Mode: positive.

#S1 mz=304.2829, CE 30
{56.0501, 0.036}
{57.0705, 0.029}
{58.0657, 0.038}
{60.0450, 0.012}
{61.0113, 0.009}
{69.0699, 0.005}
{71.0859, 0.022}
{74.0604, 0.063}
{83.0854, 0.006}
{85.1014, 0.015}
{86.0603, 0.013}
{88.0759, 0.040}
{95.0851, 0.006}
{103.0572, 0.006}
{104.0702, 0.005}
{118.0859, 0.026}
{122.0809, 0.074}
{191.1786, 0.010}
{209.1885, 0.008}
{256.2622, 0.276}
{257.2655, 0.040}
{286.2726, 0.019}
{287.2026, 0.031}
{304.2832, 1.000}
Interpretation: Ion formula C17H38NO3+; adduct and structure open. Eluted at 631 s.

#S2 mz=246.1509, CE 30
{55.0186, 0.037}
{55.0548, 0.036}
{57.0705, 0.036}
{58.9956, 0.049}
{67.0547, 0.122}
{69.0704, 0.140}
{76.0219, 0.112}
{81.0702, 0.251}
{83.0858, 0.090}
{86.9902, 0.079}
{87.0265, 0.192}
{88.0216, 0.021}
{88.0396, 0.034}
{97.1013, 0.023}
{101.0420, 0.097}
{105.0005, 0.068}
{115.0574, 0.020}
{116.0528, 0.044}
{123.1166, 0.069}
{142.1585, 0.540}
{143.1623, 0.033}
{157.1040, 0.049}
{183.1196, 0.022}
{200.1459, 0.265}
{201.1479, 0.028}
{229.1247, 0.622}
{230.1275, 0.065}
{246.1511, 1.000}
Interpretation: [M+H]+ of C12H23NO2S, probably 2-octyl-1,3-thiazolidine-4-carboxylic acid, CCCCCCCCC1NC(C(=O)O)CS1. Likely class: Carboxylic acids and derivatives. (p = 0.70). Eluted at 632 s.
Fragment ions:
- 246.1511 C12H24NO2S+ (precursor)
- 229.1247 C12H21O2S+ loss of NH3
- 200.1459 C11H22NS+ loss of CH2O2
- 157.1040 C9H17S+ loss of C3H7NO2
- 142.1585 C9H20N+ loss of C3H4O2S
- 123.1166 C9H15+ loss of C3H9NO2S
- 116.0528 C5H10NS+ loss of C7H14O2
- 105.0005 C3H5O2S+ loss of C9H19N
- 101.0420 C5H9S+ loss of C7H15NO2
- 88.0396 C3H6NO2+ loss of C9H18S
- 87.0265 C4H7S+ loss of C8H17NO2
- 86.9902 C3H3OS+ loss of C9H21NO
- 83.0858 C6H11+ loss of C6H13NO2S
- 81.0702 C6H9+ loss of C6H15NO2S
- 76.0219 C2H6NS+ loss of C10H18O2
- 69.0704 C5H9+ loss of C7H15NO2S
- 67.0547 C5H7+ loss of C7H17NO2S
- 58.9956 C2H3S+ loss of C10H21NO2
- 57.0705 C4H9+ (*CCCC)
- 55.0548 C4H7+ loss of C8H17NO2S
- 55.0186 C3H3O+ loss of C9H21NOS
Possible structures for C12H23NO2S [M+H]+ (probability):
- 2-octyl-1,3-thiazolidine-4-carboxylic acid, CCCCCCCCC1NC(C(=O)O)CS1: 70%
- not listed: 30%

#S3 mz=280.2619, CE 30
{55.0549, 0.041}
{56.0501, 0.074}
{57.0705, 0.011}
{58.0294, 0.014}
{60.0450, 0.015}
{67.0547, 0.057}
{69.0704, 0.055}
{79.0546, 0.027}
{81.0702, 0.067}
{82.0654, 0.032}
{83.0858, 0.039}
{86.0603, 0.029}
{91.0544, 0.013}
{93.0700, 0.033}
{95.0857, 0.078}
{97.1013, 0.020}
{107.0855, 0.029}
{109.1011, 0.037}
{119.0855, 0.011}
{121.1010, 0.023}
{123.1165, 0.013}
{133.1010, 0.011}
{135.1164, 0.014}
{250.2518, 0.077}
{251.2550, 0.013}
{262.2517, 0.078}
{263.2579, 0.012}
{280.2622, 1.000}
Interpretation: Ion formula C18H34NO+; adduct and structure open. (p = 0.99). Eluted at 634 s.
Fragment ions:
- 280.2622 C18H34NO+ (precursor)
- 250.2518 C17H32N+ loss of CH2O
- 135.1164 C10H15+ loss of C8H19NO
- 133.1010 C10H13+ loss of C8H21NO
- 123.1165 C9H15+ loss of C9H19NO
- 121.1010 C9H13+ loss of C9H21NO
- 119.0855 C9H11+ loss of C9H23NO
- 109.1011 C8H13+ loss of C10H21NO
- 107.0855 C8H11+ loss of C10H23NO
- 97.1013 C7H13+ loss of C11H21NO
- 95.0857 C7H11+ loss of C11H23NO
- 93.0700 C7H9+ loss of C11H25NO
- 91.0544 C7H7+ loss of C11H27NO
- 86.0603 C4H8NO+ loss of C14H26
- 83.0858 C6H11+ loss of C12H23NO
- 82.0654 C5H8N+ loss of C13H26O
- 81.0702 C6H9+ loss of C12H25NO
- 79.0546 C6H7+
- 69.0704 C5H9+
- 67.0547 C5H7+
- 60.0450 C2H6NO+
- 58.0294 C2H4NO+
- 57.0705 C4H9+
- 56.0501 C3H6N+
- 55.0549 C4H7+

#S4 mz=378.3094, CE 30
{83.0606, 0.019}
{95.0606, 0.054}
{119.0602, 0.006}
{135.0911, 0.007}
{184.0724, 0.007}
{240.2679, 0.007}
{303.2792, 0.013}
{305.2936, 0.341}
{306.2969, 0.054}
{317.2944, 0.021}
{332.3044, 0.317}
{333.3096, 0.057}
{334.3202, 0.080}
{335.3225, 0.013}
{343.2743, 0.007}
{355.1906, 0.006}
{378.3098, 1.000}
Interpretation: C22H40N3O2+; most likely C22H39N3O2 as [M+H]+. No structure assigned. Eluted at 636 s.

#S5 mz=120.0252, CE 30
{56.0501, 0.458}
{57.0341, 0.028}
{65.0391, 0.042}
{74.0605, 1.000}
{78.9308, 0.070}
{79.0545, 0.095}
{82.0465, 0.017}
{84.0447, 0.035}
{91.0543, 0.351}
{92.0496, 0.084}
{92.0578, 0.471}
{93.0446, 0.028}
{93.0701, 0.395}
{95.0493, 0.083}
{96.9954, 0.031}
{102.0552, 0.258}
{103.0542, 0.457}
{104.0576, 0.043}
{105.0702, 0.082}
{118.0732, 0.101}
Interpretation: Unknown. Eluted at 637 s.

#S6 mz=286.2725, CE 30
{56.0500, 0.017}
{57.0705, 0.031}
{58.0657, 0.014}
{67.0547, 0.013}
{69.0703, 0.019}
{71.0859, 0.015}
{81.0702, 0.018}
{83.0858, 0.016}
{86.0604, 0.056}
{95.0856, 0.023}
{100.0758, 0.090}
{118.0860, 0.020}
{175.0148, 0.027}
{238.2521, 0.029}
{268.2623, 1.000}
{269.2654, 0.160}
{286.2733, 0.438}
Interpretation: Ion formula C17H36NO2+; adduct and structure open. Eluted at 637 s.

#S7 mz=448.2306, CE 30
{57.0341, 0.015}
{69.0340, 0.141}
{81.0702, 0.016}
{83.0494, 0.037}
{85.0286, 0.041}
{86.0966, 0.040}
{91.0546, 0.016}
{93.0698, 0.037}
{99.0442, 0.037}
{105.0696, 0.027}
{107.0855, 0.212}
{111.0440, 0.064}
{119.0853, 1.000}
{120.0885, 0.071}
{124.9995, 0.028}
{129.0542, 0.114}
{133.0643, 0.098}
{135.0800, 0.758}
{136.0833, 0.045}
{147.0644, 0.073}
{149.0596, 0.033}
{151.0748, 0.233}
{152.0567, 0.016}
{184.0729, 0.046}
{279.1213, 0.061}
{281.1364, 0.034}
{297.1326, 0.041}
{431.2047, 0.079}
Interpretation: C24H34NO7+; most likely C24H30O7 as [M+NH4]+. No structure assigned. (p = 0.77). Eluted at 638 s.
Fragment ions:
- 431.2047 C24H31O7+ loss of NH3
- 297.1326 C15H21O6+ loss of C9H13NO
- 151.0748 C9H11O2+
- 147.0644 C6H11O4+
- 135.0800 C9H11O+
- 133.0643 C9H9O+
- 129.0542 C6H9O3+
- 119.0853 C9H11+
- 111.0440 C6H7O2+
- 107.0855 C8H11+
- 85.0286 C4H5O2+
- 69.0340 C4H5O+

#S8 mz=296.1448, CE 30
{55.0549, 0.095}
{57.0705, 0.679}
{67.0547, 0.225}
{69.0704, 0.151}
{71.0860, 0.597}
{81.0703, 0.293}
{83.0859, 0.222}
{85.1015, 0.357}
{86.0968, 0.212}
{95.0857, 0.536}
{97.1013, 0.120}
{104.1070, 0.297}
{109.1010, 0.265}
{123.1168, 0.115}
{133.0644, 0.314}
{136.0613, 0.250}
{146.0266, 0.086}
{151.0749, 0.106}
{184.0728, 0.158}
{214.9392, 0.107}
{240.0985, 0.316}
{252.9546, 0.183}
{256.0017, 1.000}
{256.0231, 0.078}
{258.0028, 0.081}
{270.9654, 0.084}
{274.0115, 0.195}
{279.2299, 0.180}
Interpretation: By mass alone: 109.1010 C8H13+, 104.1070 C5H14NO+, 97.1013 C7H13+, 95.0857 C7H11+, 86.0968 C5H12N+, 85.1015 C6H13+, 83.0859 C6H11+, 81.0703 C6H9+, 71.0860 C5H11+, 69.0704 C5H9+, 67.0547 C5H7+. Possible markers: 104.1070 (choline). Eluted at 638 s.

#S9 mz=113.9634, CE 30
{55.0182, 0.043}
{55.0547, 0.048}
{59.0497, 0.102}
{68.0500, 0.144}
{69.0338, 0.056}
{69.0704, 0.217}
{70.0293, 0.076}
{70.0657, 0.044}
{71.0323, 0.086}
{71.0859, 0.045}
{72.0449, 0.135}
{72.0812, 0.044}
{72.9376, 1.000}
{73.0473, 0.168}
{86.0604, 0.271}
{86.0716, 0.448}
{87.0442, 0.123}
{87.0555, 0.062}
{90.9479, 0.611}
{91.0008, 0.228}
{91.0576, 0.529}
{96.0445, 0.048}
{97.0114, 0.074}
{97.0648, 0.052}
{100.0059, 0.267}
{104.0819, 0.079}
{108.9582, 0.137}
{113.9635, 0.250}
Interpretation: Unassigned. The spectrum may be mixed. Eluted at 638 s.

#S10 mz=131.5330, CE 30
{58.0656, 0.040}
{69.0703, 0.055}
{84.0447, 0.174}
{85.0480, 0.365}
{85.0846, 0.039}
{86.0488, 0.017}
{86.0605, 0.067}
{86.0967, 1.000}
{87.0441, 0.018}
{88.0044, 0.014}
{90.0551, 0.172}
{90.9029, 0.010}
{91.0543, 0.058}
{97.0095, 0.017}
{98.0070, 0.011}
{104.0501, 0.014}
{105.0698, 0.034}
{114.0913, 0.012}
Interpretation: Unassigned. The spectrum may be mixed. Eluted at 640 s.

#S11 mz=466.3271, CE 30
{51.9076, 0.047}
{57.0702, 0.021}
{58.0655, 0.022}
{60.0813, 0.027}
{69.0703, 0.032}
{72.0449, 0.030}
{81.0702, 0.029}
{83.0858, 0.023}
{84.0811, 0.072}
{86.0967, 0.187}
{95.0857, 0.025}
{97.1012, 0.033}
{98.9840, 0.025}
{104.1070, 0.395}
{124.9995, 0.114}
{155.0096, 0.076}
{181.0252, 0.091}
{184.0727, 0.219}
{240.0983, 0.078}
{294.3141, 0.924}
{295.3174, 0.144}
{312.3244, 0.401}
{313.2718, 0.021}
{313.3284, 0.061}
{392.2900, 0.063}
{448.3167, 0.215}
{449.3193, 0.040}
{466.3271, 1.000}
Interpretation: Ion formula C23H49NO6P+; adduct and structure open. Eluted at 641 s.

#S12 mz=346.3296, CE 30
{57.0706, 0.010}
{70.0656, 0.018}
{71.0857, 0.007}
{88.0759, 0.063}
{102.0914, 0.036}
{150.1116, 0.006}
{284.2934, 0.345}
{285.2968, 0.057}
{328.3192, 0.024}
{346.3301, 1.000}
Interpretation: Ion formula C20H44NO3+; adduct and structure open. Eluted at 642 s.

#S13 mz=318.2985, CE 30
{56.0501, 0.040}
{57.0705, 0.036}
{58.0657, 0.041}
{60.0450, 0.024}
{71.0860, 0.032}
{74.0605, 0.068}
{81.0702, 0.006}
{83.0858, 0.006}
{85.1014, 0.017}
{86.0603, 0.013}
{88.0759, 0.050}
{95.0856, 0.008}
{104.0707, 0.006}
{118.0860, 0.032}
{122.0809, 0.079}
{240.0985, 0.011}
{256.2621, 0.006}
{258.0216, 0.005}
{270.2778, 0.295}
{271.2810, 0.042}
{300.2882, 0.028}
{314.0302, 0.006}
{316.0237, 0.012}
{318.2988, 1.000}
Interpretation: Ion formula C18H40NO3+; adduct and structure open. Likely class: Organonitrogen compounds. (p = 0.98). Eluted at 643 s.
Fragment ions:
- 318.2988 C18H40NO3+ (precursor)
- 122.0809 C4H12NO3+ loss of C14H28
- 118.0860 C5H12NO2+
- 88.0759 C4H10NO+
- 86.0603 C4H8NO+
- 85.1014 C6H13+
- 74.0605 C3H8NO+
- 71.0860 C5H11+
- 60.0450 C2H6NO+
- 58.0657 C3H8N+
- 57.0705 C4H9+
- 56.0501 C3H6N+

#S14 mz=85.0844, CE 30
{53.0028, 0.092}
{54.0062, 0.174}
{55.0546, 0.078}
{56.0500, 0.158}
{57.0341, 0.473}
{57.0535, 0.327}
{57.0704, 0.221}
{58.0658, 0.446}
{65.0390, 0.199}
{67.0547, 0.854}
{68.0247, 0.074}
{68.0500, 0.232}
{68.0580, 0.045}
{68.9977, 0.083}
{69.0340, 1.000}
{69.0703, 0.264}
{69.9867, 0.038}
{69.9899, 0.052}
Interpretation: Losses from the precursor: C2H4 to 57.0535. Eluted at 645 s.

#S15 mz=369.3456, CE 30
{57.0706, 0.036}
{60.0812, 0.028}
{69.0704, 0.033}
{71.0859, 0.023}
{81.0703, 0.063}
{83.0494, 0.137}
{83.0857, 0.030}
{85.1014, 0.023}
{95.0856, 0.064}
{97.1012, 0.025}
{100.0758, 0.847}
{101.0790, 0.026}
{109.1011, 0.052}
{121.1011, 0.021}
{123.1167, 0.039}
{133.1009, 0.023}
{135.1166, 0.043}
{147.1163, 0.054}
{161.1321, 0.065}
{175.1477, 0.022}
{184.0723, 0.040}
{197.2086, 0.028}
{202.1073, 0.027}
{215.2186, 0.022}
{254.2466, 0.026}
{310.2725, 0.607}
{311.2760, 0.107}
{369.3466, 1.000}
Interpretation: Best ion formula, uncertain: C22H45N2O2+. This spectrum alone may not be enough to confirm it. (p = 0.67). Eluted at 645 s.
Fragment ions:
- 369.3466 C22H45N2O2+ (precursor)
- 161.1321 C12H17+
- 147.1163 C11H15+
- 135.1166 C10H15+
- 123.1167 C9H15+
- 109.1011 C8H13+
- 100.0758 C5H10NO+
- 95.0856 C7H11+
- 83.0494 C5H7O+
- 81.0703 C6H9+
- 57.0706 C4H9+

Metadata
Organism or sample type: Homo sapiens
Method: positive mode, HSS T3 reversed phase
Material: colorectal cancer cells
Treatment: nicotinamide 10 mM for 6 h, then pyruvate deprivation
Strain: RKO
Time: 72 h pyruvate deprivation
Sample metadata: sample source: cell
Title: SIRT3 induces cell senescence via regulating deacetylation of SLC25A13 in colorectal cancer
